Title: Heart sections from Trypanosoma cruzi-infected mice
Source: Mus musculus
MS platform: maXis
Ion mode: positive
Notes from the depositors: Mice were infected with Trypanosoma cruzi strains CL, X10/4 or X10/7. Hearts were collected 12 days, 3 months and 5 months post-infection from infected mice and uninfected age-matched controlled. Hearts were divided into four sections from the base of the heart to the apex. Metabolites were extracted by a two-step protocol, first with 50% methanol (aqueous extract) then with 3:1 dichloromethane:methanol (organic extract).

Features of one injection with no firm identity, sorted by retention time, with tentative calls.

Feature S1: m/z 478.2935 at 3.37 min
81.070  40.0% (C6H9+)
86.097  29.4% (C5H12N+)
93.070  18.7% (C7H9+)
95.086  38.4% (C7H11+)
98.984  18.0% (H4O4P+)
119.086  23.6% (C9H11+)
124.999  27.0% (C2H6O4P+)
184.073  53.9% (C5H15NO4P+)
337.274  100.0% (C21H37O3+)
478.292  26.4% (C23H45NO7P+ (precursor))
-> Tentative composition C23H45NO7P+. Likely class: Glycerophospholipids. Confidence 0.76.

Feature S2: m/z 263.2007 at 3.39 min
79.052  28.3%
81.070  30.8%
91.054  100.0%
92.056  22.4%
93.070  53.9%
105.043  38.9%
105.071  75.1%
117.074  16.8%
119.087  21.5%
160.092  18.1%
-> Fragments with one fitting formula: 119.087 C9H11+, 105.071 C8H9+, 93.070 C7H9+, 91.054 C7H7+, 81.070 C6H9+. Often a marker: 91.054 (benzyl or tropylium); isomers are possible.

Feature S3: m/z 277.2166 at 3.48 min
77.038  19.2% (C6H5+)
79.054  76.1% (C6H7+)
81.070  30.3% (C6H9+)
91.054  87.1% (C7H7+)
93.070  62.5% (C7H9+)
105.045  100.0%
105.071  25.1% (C8H9+)
117.072  29.1%
133.100  19.8% (C10H13+)
277.218  22.6% (C18H29O2+ (precursor))
-> The ion is C18H29O2+. Confidence 1.00.

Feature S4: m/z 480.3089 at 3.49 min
81.070  10.0% (C6H9+)
83.086  12.4% (C6H11+)
86.098  13.3% (C5H12N+)
95.086  13.0% (C7H11+)
98.984  17.5% (H4O4P+)
125.000  7.8% (C2H6O4P+)
308.294  20.4% (C20H38NO+)
339.290  100.0% (C21H39O3+)
340.294  17.2%
480.312  17.9% (C23H47NO7P+ (precursor))
-> The ion is C23H47NO7P+. Likely class: Glycerophospholipids. This scan alone may not settle the call. Confidence 0.95.

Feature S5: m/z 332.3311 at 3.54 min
91.054  100.0% (C7H7+)
92.058  8.7%
109.102  4.2%
240.270  13.8% (C16H34N+ (C7H8 lost))
330.313  5.1%
332.330  17.8% (C23H42N+ (precursor))
-> Tentatively Benzyl-dimethyl-tetradecylammonium, CCCCCCCCCCCCCC[N+](C)(C)Cc1ccccc1 or a related isomer (C23H42N, [M]+). Likely class: Benzene and substituted derivatives. This scan alone may not settle the call. Confidence 0.52.
Chance of each structure for C23H42N [M]+: Benzyl-dimethyl-tetradecylammonium, CCCCCCCCCCCCCC[N+](C)(C)Cc1ccccc1, p=0.52; none of these, p=0.48

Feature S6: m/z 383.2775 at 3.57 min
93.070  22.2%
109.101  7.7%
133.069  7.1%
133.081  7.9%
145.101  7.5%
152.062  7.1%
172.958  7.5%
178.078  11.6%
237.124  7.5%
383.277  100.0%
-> Fragments with one fitting formula: 145.101 C11H13+, 109.101 C8H13+, 93.070 C7H9+.

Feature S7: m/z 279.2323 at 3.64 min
79.055  53.6% (C6H7+)
81.070  100.0% (C6H9+)
93.070  35.0% (C7H9+)
95.085  40.1% (C7H11+)
105.069  21.6% (C8H9+)
107.081  9.3%
109.099  15.9%
137.131  11.4%
167.084  9.2%
207.173  9.1% (C14H23O+ (C4H8O lost))
-> The ion is C18H31O2+. Confidence 1.00.

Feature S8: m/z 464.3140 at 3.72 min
82.063  8.9%
83.086  18.3% (C6H11+)
84.083  17.6%
98.984  41.1% (H4O4P+)
292.298  40.1% (C20H38N+)
293.302  15.2%
294.316  100.0% (C20H40N+)
310.312  20.4% (C20H40NO+)
312.326  13.2% (C20H42NO+)
464.312  22.9% (C23H47NO6P+ (precursor))
-> Tentative composition C23H47NO6P+. Confidence 0.66.

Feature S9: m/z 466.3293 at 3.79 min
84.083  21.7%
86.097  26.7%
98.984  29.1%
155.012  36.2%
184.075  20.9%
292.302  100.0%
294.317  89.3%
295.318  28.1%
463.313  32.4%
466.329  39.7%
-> Tentative composition C23H49NO6P+.

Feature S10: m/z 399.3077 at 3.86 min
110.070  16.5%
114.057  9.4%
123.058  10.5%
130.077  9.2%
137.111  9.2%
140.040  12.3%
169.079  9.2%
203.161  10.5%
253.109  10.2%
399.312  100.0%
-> No confident match or formula.

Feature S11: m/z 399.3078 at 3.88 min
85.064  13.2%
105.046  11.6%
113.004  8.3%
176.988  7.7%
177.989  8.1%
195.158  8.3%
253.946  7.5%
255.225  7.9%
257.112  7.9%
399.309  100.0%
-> Not annotated.

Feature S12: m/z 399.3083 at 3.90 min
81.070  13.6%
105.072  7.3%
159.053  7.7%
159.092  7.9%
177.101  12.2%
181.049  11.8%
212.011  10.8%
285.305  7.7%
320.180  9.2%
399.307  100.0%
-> Fragments with one fitting formula: 81.070 C6H9+.

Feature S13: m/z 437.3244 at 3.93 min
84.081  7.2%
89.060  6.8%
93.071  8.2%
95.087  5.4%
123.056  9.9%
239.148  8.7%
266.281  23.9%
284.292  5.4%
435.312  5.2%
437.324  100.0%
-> Fragments with one fitting formula: 89.060 C4H9O2+, 84.081 C5H10N+. Often a marker: 89.060 (polyethylene glycol unit), 84.081 (lysine or pipecolate immonium); isomers are possible.

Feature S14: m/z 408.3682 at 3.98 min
75.043  67.4% (C3H7O2+)
81.071  14.3% (C6H9+)
83.050  17.3% (C5H7O+)
85.102  10.7% (C6H13+)
87.044  25.3% (C4H7O2+)
112.994  9.7%
149.081  17.5% (C6H13O4+)
167.094  23.4%
391.339  100.0% (C22H47O5+ (NH3 lost))
392.345  24.0%
-> Tentative composition C22H50NO5+. This ion alone may not settle the call. Confidence 0.89.

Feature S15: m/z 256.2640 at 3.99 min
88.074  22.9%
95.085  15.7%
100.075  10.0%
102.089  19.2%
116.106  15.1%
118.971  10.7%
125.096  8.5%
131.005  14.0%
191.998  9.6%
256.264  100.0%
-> Tentative composition C16H34NO+.

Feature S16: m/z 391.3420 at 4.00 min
75.045  100.0% (C3H7O2+)
83.084  9.5%
85.100  13.8% (C6H13+)
87.041  10.2%
97.100  8.8% (C7H13+)
131.070  19.0% (C6H11O3+)
134.093  10.1%
281.286  12.6%
299.296  31.7% (C19H39O2+ (C3H8O3 lost))
391.343  60.3% (C22H47O5+ (precursor))
-> Tentatively 3-(3-hexadecoxy-2-hydroxypropoxy)propane-1,2-diol, CCCCCCCCCCCCCCCCOCC(O)COCC(O)CO or a related isomer (C22H46O5, [M+H]+). Likely class: Glycerolipids. This scan alone may not settle the call. Confidence 0.51.
Chance of each structure for C22H46O5 [M+H]+: 3-(3-hexadecoxy-2-hydroxypropoxy)propane-1,2-diol, CCCCCCCCCCCCCCCCOCC(O)COCC(O)CO, p=0.25; CC(C)CCCC(C)CCCC(C)CCCOCC(O)COCC(O)CO, p=0.17; none of these, p=0.58

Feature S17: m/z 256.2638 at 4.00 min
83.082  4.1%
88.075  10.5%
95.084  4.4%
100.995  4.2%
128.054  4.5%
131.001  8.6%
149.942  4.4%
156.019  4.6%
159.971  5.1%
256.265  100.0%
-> Tentative composition C16H34NO+.

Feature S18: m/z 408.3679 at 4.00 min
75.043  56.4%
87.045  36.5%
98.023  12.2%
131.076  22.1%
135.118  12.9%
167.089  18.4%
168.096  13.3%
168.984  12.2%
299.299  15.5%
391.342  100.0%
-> Tentative composition C22H50NO5+. This ion alone may not settle the call.

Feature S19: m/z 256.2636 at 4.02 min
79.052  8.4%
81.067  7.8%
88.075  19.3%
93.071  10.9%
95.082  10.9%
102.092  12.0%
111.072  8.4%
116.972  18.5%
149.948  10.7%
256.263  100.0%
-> Ion C16H34NO+, likely [M+H]+ of C16H33NO; structure open.

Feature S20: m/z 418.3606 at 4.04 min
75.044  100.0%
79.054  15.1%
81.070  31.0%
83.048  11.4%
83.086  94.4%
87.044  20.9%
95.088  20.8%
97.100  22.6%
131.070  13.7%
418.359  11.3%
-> Ion C24H49O5+, likely [M+H]+ of C24H48O5; structure open. The selected precursor is its M+1 isotope peak. Confidence 0.79.

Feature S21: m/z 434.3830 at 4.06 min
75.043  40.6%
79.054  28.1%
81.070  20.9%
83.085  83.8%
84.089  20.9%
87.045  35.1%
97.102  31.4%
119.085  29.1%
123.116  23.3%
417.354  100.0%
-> Tentative composition C24H52NO5+. This ion alone may not settle the call.

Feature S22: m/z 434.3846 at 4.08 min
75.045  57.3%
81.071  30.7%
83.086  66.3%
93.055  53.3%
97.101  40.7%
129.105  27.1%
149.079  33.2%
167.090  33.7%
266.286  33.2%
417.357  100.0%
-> Tentative composition C24H52NO5+. This ion alone may not settle the call.

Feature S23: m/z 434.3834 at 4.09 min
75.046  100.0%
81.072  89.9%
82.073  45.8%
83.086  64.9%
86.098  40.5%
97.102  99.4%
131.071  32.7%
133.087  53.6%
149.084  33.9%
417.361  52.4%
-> Tentative composition C24H52NO5+. This ion alone may not settle the call. Much of the strong signal is not assigned to this ion.

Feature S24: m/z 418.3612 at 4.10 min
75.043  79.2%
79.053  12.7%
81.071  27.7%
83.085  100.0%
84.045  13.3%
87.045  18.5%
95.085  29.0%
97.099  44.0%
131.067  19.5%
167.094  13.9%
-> Ion C24H49O5+, likely [M+H]+ of C24H48O5; structure open. The selected precursor is its M+1 isotope peak. Confidence 0.76.

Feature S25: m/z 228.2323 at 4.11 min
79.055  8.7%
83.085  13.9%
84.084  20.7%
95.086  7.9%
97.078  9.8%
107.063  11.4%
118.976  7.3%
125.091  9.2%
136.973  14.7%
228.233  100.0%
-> The ion is C14H30NO+. This scan alone may not settle the call.

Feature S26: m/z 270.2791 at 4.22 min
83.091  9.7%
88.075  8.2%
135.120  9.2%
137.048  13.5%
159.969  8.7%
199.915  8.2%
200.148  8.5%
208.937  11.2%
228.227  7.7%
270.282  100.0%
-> Fragments with one fitting formula: 88.075 C4H10NO+.

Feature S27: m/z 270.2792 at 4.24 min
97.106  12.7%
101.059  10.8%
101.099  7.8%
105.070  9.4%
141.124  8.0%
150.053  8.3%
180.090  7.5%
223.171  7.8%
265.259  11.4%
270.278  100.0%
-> Tentative composition C17H36NO+. This scan alone may not settle the call.

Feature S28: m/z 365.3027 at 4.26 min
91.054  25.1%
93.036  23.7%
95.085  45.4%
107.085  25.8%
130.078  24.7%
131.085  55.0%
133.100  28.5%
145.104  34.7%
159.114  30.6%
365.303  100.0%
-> Fragments with one fitting formula: 131.085 C10H11+, 107.085 C8H11+, 91.054 C7H7+. Often a marker: 91.054 (benzyl or tropylium); isomers are possible.

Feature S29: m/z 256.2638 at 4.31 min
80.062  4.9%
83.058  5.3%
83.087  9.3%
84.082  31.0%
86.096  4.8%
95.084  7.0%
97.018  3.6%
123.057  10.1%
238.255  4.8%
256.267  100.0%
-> Neutral losses: H2O to 238.255. Fragments with one fitting formula: 86.096 C5H12N+, 84.082 C5H10N+. Often a marker: 86.096 (leucine or isoleucine immonium), 84.082 (lysine or pipecolate immonium); isomers are possible.

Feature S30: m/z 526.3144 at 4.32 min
83.087  18.3%
86.097  37.4% (C5H12N+)
88.039  20.2% (C3H6NO2+)
98.985  42.9% (H4O4P+)
125.000  46.6% (C2H6O4P+)
184.075  100.0% (C12H10NO+)
339.293  22.4%
341.307  68.5% (C21H41O3+)
421.271  19.7% (C21H42O6P+)
524.371  16.2%
-> Likely the lipid LPS 18:0 (C24H48NO9P, [M+H]+). Confidence 0.78.

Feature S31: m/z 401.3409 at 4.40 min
79.056  34.1%
81.071  100.0% (C6H9+)
95.085  46.4% (C7H11+)
107.086  45.5% (C8H11+)
109.101  46.4% (C8H13+)
131.086  28.5% (C10H11+)
133.100  38.3% (C10H13+)
147.118  26.2%
175.110  34.1%
401.343  68.7% (C27H45O2+ (precursor))
-> [M+H]+ of C27H44O2; probably 7-Oxocholesterol, CC(C)CCCC(C)C1CCC2C3C(=O)C=C4CC(O)CCC4(C)C3CCC12C or a near isomer. Likely class: Steroids and steroid derivatives. Confidence 0.82.
Chance of each structure for C27H44O2 [M+H]+: 7-Oxocholesterol, CC(C)CCCC(C)C1CCC2C3C(=O)C=C4CC(O)CCC4(C)C3CCC12C, p=0.42; alfacalcidol, C=C1C(=CC=C2CCCC3(C)C2CCC3C(C)CCCC(C)C)CC(O)CC1O, p=0.09; CC(C)CCCC(C)C1CCC2C3CC(O)=C4CC5OC5CC4(C)C3CCC12C, p=0.07; CCCCCCCCC1CCC2C3C(=O)C=C4CC(O)CCC4(C)C3CCC12C, p=0.06; none of these, p=0.36

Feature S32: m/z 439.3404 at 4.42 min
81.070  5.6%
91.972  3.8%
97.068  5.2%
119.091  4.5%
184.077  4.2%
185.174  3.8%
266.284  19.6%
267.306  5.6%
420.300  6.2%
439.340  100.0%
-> Fragments with one fitting formula: 81.070 C6H9+.

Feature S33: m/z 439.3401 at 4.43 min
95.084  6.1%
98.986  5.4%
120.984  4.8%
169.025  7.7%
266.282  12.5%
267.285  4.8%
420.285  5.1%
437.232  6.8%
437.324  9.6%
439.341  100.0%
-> Not annotated.

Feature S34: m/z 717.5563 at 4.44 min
86.096  23.8% (C5H12N+)
125.000  28.1% (C2H6O4P+)
184.074  100.0% (C5H15NO4P+)
185.076  4.9%
-> Tentative composition C39H78N2O7P+.
